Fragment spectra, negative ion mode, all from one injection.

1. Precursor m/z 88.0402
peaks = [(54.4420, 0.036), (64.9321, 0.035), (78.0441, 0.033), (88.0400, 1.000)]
Best ion formula, uncertain: C3H6NO2-. May be an in-source fragment. Observed at 358 s. Collision energy 35.

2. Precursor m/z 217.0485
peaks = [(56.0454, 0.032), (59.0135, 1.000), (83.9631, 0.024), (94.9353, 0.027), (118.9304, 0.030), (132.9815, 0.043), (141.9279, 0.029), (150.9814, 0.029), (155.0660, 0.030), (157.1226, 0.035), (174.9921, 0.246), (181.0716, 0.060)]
Ion C6H14ClO6-, likely [M+Cl]- of C6H14O6; structure open. Another ion of the same compound would help confirm this. (p = 0.78). Observed at 314 s. Collision energy 35.
Peak assignments: m/z 181.0716 C6H13O6- (HCl lost) | m/z 59.0135 C2H3O2-

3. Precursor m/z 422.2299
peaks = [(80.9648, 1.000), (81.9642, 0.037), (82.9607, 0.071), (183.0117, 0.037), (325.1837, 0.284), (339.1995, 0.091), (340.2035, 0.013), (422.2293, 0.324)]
Ion C20H37O7S-, likely [M-H]- of C20H38O7S; structure open. Likely class: Fatty Acyls. What was isolated is the M+1 isotope of that ion. (p = 0.91). Observed at 56 s. Collision energy 35.

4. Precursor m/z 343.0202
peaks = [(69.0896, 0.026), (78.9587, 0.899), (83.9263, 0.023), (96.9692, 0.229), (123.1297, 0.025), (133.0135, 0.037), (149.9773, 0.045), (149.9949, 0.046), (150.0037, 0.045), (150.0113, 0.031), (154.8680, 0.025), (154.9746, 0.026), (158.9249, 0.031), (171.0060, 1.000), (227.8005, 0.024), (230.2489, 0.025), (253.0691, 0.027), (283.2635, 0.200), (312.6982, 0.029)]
Best ion formula, uncertain: C6H17O12P2-. (p = 0.86). Observed at 373 s. Collision energy 35.
Peak assignments: m/z 171.0060 C3H8O6P- | m/z 96.9692 H2O4P- | m/z 78.9587 O3P-

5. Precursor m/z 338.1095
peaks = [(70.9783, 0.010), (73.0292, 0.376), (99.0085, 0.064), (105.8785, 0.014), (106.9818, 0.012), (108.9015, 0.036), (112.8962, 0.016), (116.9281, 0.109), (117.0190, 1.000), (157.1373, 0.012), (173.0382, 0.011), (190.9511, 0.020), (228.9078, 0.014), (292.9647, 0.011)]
Best ion formula, uncertain: C12H20NO10-. (p = 0.58). Observed at 256 s. Collision energy 35.
Peak assignments: m/z 117.0190 C4H5O4- | m/z 99.0085 C4H3O3- | m/z 73.0292 C3H5O2-

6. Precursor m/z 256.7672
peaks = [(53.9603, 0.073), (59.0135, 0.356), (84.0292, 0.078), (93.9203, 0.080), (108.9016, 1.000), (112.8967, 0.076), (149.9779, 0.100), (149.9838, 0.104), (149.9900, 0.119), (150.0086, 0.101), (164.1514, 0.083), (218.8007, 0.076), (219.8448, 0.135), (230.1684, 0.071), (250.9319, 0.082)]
Likely inorganic or metal-containing ion. A better scan would help confirm this. (p = 0.78) The spectrum may be mixed. Observed at 5 s. Collision energy 35.

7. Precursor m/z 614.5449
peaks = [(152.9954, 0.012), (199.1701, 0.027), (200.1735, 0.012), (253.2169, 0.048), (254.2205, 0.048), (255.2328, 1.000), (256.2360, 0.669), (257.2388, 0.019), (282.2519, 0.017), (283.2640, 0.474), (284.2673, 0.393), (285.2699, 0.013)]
Ion formula C37H73O6-; adduct and structure open. What was isolated is the M+1 isotope of that ion. (p = 0.95). Observed at 65 s. Collision energy 35.

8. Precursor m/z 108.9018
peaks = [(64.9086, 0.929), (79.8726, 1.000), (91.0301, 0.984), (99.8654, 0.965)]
Likely inorganic or metal-containing ion. (p = 0.65). Observed at 495 s. Collision energy 35.

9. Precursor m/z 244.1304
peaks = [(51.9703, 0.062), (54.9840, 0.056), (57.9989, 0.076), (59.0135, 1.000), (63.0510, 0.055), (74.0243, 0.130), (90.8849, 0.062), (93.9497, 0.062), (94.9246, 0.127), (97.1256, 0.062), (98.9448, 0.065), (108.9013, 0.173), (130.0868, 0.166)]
Ion C10H18N3O4-, likely [M-H]- of C10H19N3O4; structure open. A better scan would help confirm this. (p = 0.86). Observed at 183 s. Collision energy 35.
Peak assignments: m/z 130.0868 C6H12NO2- | m/z 74.0243 C2H4NO2- | m/z 59.0135 C2H3O2-

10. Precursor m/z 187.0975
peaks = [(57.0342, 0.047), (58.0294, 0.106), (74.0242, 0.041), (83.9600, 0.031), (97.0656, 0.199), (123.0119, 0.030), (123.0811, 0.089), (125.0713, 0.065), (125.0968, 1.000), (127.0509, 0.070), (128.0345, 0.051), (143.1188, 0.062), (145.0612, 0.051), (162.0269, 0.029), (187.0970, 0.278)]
[M-H]- of C9H16O4; best candidate, uncertain: Azelaic acid, O=C(O)CCCCCCCC(=O)O. Likely class: Fatty Acyls. (p = 0.57). Observed at 182 s. Collision energy 35.
Candidates for C9H16O4 [M-H]-, with the chance of each: Azelaic acid, O=C(O)CCCCCCCC(=O)O, p=0.57 | 3-ethylheptanedioic acid, CCC(CCCC(=O)O)CC(=O)O, p=0.11 | not listed, p=0.32
Peak assignments: m/z 187.0970 C9H15O4- precursor | m/z 125.0968 C8H13O- (CH2O3 lost) | m/z 123.0811 C8H11O- (CH2O2 + H2O lost) | m/z 97.0656 C6H9O- (C3H6O3 lost) | m/z 57.0342 C3H5O-

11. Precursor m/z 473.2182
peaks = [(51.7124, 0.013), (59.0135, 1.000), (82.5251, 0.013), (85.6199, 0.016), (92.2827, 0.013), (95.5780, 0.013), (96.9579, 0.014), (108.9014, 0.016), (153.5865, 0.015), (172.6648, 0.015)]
Best ion formula, uncertain: C26H33O8-. (p = 0.58). Observed at 96 s. Collision energy 35.
Candidates for C24H30O6 [M+CH3COO]-, with the chance of each: CC(=O)OCC(=O)C1(O)C(C)CC2C3CCC4=CC(=O)C=CC4(C)C3C(=O)CC21C, p=0.13 | not listed, p=0.87
Peak assignments: m/z 59.0135 C2H3O2-

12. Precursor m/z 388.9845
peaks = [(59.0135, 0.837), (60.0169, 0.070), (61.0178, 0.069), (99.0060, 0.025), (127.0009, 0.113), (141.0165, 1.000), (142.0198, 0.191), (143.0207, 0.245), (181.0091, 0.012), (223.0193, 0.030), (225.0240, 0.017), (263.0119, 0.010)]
Reads as salt cluster ion (C7H13O12PNa3-). (p = 0.84) The spectrum may be mixed. Observed at 433 s. Collision energy 35.

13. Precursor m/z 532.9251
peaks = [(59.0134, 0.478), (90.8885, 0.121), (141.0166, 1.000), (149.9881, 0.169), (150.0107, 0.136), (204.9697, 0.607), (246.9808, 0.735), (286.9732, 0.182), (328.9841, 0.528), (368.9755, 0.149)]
Likely inorganic or metal-containing ion. (p = 0.80). Observed at 430 s. Collision energy 35.

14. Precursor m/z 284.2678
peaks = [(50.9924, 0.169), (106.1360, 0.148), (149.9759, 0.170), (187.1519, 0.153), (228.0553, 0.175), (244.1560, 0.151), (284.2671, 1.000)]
Best ion formula, uncertain: C18H35O2-. What was isolated is the M+1 isotope of that ion. Observed at 403 s. Collision energy 35.

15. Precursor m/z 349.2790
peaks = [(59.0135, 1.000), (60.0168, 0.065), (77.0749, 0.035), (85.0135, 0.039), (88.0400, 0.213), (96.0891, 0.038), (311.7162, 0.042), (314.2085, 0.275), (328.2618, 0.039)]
Ion formula C18H38NO5-; adduct and structure open. What was isolated is the M+1 isotope of that ion. (p = 0.94). Observed at 81 s. Collision energy 35.

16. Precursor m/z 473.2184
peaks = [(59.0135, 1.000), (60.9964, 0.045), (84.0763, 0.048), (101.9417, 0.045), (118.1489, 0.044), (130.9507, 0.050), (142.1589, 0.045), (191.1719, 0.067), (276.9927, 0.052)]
Best ion formula, uncertain: C26H33O8-. A better scan would help confirm this. (p = 0.71). Observed at 504 s. Collision energy 35.
Peak assignments: m/z 59.0135 C2H3O2-

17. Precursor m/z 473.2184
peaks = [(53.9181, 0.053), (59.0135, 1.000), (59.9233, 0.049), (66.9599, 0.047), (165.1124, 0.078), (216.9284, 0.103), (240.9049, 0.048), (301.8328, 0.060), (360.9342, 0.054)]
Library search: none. Formula candidates: C26H33O8-, score 0.90. Top candidate: [M-H]- of C26H34O8. Under C26H33O8-: main product ions: 165.1124 C7H17O4-, 59.0135 C2H3O2-. Observed at 412 s. Collision energy 35.

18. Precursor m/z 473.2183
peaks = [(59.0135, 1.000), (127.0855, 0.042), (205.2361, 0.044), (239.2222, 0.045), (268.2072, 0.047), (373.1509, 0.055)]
Best ion formula, uncertain: C26H33O8-. (p = 0.57). Observed at 461 s. Collision energy 35.
Candidates for C24H30O6 [M+CH3COO]-, with the chance of each: CC(=O)OCC(=O)C1(O)C(C)CC2C3CCC4=CC(=O)C=CC4(C)C3C(=O)CC21C, p=0.10 | not listed, p=0.90
Peak assignments: m/z 59.0135 C2H3O2-

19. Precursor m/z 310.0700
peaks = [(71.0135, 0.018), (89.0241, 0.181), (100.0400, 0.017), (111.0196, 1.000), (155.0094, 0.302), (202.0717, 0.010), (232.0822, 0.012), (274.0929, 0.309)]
Best ion formula, uncertain: C11H17ClNO7-. A better scan would help confirm this. Much of the strong signal is not assigned to this ion. Observed at 159 s. Collision energy 35.

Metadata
Organism or sample type: Vibrio cholerae
MS platform: Thermo Fusion Orbitrap
Run details: method: hilic neg; material: bacterial cells; strain: N16961 background; factor: mutanat; sample source: Bacterial origin
Title: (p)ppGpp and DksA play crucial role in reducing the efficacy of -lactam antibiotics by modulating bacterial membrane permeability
